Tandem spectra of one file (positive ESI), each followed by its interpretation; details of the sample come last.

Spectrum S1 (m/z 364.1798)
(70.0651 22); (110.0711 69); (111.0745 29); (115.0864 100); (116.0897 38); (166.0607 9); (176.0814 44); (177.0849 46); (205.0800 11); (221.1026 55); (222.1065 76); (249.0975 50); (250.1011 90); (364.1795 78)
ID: Tentatively Thyrotropin releasing hormone, NC(=O)C1CCCN1C(=O)C(Cc1cnc[nH]1)NC(=O)C1CCC(=O)N1 or a related isomer (C16H22N6O4, [M+H]+). The selected precursor is its M+1 isotope peak. RT 1.7 min.

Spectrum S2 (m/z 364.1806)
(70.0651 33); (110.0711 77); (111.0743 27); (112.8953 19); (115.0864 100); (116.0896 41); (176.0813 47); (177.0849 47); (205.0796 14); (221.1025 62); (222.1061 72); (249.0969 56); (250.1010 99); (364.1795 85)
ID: [M+H]+ of C16H22N6O4; probably Thyrotropin releasing hormone, NC(=O)C1CCCN1C(=O)C(Cc1cnc[nH]1)NC(=O)C1CCC(=O)N1 or a near isomer. The selected precursor is its M+1 isotope peak. RT 1.6 min.

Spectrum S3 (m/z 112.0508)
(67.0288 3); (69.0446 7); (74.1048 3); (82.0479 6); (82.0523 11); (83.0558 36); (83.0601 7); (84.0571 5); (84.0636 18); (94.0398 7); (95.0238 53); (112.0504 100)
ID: Mass differences fit NH3 to 95.0238, H2O to 94.0398, HNCO to 69.0446. Fragments with one fitting formula: 95.0238 C4H3N2O+, 94.0398 C4H4N3+, 69.0446 C3H5N2+, 67.0288 C3H3N2+. Formula: undetermined. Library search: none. RT 1.6 min.

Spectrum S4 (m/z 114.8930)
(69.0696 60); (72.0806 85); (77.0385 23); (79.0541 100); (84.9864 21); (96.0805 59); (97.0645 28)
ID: Formula: undetermined. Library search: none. RT 1.6 min.

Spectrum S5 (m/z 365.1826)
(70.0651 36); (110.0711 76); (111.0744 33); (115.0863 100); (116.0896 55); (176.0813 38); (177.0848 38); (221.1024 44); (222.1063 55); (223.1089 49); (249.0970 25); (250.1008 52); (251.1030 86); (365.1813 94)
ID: Fragments with one fitting formula: 115.0863 C5H11N2O+, 110.0711 C5H8N3+, 70.0651 C4H8N+. Ranked ion formulas (unconfirmed): C17H25N4O5+ (53% of fragment height). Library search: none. RT 1.9 min.

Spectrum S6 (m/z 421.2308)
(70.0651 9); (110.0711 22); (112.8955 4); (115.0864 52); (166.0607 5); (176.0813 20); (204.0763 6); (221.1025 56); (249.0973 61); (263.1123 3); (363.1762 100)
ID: Fragments with one fitting formula: 115.0864 C5H11N2O+, 110.0711 C5H8N3+, 70.0651 C4H8N+. Formula: undetermined. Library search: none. RT 1.7 min.

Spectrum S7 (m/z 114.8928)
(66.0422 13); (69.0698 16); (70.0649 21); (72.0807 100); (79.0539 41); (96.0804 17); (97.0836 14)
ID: Formula: undetermined. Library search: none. RT 1.4 min.

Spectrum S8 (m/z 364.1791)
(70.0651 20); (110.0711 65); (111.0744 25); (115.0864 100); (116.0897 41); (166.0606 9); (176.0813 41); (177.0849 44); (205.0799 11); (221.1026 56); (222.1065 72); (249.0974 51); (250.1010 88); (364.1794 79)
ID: Fragments with one fitting formula: 115.0864 C5H11N2O+, 110.0711 C5H8N3+, 70.0651 C4H8N+. Ranked ion formulas (unconfirmed): C17H26N5O2S+ (68% of fragment height). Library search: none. RT 1.9 min.

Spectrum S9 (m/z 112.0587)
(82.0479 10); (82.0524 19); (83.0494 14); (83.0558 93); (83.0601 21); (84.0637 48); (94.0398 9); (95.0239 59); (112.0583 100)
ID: Mass differences fit CO to 84.0637, CH2O to 82.0479. Composition C5H7N2O+; not identified further. The selected precursor is its M+1 isotope peak. RT 1.5 min.

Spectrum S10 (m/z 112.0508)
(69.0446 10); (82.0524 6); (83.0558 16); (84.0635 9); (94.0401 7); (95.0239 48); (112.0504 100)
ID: Mass differences fit NH3 to 95.0239, H2O to 94.0401, HNCO to 69.0446. Tentatively Cytosine, N=c1ccnc(O)[nH]1 or a related isomer (C4H5N3O, [M+H]+). Likely class: Diazines. RT 1.9 min.
Chance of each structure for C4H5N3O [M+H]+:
- Cytosine, N=c1ccnc(O)[nH]1 0.50
- none of these 0.50

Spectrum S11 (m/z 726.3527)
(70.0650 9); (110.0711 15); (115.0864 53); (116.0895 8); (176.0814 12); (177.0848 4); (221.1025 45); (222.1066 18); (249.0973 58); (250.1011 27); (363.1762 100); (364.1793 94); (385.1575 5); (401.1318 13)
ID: Tentative composition C32H45N12O8+. The selected precursor is its M+1 isotope peak. RT 1.7 min.

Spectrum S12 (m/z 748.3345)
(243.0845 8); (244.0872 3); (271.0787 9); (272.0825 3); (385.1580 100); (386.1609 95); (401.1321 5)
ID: Formula: undetermined. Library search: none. RT 1.8 min.

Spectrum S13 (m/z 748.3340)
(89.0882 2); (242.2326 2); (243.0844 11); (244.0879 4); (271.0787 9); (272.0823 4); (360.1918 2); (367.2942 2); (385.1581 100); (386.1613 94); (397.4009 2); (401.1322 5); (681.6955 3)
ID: Formula: undetermined. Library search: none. RT 1.9 min.

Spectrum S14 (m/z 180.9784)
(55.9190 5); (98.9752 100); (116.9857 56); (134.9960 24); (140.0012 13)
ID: Reads as inorganic or metal-containing ion. RT 1.4 min.

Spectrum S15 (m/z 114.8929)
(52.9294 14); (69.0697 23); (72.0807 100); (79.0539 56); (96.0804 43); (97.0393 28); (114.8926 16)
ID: Formula: undetermined. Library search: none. RT 1.6 min.

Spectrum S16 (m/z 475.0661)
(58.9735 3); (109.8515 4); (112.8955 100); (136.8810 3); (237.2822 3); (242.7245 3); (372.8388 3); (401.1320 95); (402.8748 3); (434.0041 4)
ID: Reads as inorganic or metal-containing ion. RT 1.9 min.

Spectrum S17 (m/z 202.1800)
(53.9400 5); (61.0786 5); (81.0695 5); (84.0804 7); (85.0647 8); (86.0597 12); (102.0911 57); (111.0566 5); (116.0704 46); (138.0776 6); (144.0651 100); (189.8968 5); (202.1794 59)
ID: Tentative composition C11H24NO2+. RT 1.5 min.

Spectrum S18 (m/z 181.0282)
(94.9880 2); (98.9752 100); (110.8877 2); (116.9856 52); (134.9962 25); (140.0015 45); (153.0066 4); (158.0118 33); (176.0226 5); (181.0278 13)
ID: Reads as calcium adduct ion (CaC6H9N2O2+). RT 1.4 min.

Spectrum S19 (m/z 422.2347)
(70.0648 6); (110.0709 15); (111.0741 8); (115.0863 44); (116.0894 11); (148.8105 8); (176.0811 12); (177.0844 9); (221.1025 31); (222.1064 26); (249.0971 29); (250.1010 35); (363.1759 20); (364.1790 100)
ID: Fragments with one fitting formula: 115.0863 C5H11N2O+, 110.0709 C5H8N3+, 70.0648 C4H8N+. Formula: undetermined. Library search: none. RT 1.8 min.

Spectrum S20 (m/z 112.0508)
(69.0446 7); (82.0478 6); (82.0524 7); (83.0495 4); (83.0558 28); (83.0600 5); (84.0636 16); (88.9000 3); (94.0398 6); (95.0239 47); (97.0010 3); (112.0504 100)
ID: Mass differences fit NH3 to 95.0239, H2O to 94.0398, HNCO to 69.0446. Fragments with one fitting formula: 95.0239 C4H3N2O+, 94.0398 C4H4N3+, 83.0495 C5H7O+, 69.0446 C3H5N2+. Formula: undetermined. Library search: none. RT 1.7 min.

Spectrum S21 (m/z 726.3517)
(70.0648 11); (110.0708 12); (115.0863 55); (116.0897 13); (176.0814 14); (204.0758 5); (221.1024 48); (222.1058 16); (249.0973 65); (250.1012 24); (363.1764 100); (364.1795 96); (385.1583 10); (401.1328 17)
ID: Composition C32H45N12O8+; not identified further. The selected precursor is its M+1 isotope peak. RT 1.9 min.

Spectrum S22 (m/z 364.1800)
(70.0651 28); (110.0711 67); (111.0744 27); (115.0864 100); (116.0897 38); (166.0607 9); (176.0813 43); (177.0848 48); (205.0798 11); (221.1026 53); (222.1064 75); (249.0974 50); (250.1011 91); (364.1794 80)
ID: Tentatively Thyrotropin releasing hormone, NC(=O)C1CCCN1C(=O)C(Cc1cnc[nH]1)NC(=O)C1CCC(=O)N1 or a related isomer (C16H22N6O4, [M+H]+). The selected precursor is its M+1 isotope peak. RT 2.0 min.

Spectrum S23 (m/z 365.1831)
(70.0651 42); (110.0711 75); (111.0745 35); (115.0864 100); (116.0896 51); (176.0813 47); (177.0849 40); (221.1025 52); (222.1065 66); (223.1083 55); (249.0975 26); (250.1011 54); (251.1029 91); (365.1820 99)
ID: Fragments with one fitting formula: 115.0864 C5H11N2O+, 110.0711 C5H8N3+, 70.0651 C4H8N+. Formula: undetermined. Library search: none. RT 1.7 min.

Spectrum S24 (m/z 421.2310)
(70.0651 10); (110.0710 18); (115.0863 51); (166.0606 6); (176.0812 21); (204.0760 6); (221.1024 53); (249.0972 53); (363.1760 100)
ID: Fragments with one fitting formula: 115.0863 C5H11N2O+, 110.0710 C5H8N3+, 70.0651 C4H8N+. Formula: undetermined. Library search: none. RT 1.8 min.

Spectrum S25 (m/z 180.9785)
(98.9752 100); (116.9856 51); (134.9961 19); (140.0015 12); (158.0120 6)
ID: Reads as inorganic or metal-containing ion. RT 1.4 min.

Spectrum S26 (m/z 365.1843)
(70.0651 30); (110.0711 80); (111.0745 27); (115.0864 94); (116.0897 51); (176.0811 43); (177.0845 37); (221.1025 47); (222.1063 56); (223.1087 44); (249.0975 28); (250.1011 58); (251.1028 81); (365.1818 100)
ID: [M+H]+ of C16H22N6O4; probably Thyrotropin releasing hormone, NC(=O)C1CCCN1C(=O)C(Cc1cnc[nH]1)NC(=O)C1CCC(=O)N1 or a near isomer. The selected precursor is its M+2 isotope peak. RT 1.6 min.

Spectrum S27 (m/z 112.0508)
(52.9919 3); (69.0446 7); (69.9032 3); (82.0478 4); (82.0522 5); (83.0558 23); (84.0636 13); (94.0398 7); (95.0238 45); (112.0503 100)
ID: Mass differences fit NH3 to 95.0238, H2O to 94.0398, HNCO to 69.0446. Fragments: 95.0238 C4H3N2O+, 94.0398 C4H4N3+, 69.0446 C3H5N2+. Tentatively Cytosine, N=c1ccnc(O)[nH]1 or a related isomer (C4H5N3O, [M+H]+). RT 1.8 min.
Chance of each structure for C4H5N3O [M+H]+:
- Cytosine, N=c1ccnc(O)[nH]1 0.50
- none of these 0.50

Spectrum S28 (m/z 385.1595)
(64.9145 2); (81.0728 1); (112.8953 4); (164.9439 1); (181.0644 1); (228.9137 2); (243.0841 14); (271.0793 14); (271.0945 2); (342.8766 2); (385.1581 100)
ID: Tentatively Thyrotropin releasing hormone, NC(=O)C1CCCN1C(=O)C(Cc1cnc[nH]1)NC(=O)C1CCC(=O)N1 or a related isomer (C16H22N6O4, [M+Na]+). RT 1.6 min.
Chance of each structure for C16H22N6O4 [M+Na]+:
- Thyrotropin releasing hormone, NC(=O)C1CCCN1C(=O)C(Cc1cnc[nH]1)NC(=O)C1CCC(=O)N1 0.61
- NC(=O)C1CCCN1C(=O)C(Cc1cnc[nH]1)NC(=O)C1CNC(=O)C1 0.07
- NC(=O)C1CCCN1C(=O)C(Cc1ccn[nH]1)NC(=O)C1CCC(=O)N1 0.06
- NC(=O)C1CCCN1C(=O)C(Cc1cnc[nH]1)NC(=O)CN1CCC1=O 0.05
- NC(=O)C1CCCN1C(=O)C(Cc1ncc[nH]1)NC(=O)C1CCC(=O)N1 0.04
- none of these 0.17

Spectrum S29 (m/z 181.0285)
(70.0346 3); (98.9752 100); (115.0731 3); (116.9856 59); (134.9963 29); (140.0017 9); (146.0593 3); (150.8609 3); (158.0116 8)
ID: Reads as calcium adduct ion (CaC6H9N2O2+). RT 1.9 min.

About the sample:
Instrument: Thermo Fusion
Material: metabolite standards
Run type: standard
Method: positive ion mode
Data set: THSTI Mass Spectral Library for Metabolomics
